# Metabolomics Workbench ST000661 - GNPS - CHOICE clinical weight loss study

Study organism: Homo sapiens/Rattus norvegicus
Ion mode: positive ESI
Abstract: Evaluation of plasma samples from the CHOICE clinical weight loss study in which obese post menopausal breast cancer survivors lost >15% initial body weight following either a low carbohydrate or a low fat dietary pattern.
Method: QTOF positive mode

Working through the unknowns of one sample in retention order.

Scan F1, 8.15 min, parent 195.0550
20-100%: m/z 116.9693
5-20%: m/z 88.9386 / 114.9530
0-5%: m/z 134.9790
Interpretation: Likely inorganic or metal-containing ion.

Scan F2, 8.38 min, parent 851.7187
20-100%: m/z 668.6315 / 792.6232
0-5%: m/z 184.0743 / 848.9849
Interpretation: Tentative composition C51H96NO8+. What was isolated is the M+1 isotope of that ion.

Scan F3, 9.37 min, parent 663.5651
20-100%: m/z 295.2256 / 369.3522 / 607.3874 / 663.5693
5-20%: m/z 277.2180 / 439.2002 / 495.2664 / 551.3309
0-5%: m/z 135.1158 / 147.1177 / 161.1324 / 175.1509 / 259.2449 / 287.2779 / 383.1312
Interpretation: C45H75O3+; most likely C45H74O3 as [M+H]+. No structure assigned.
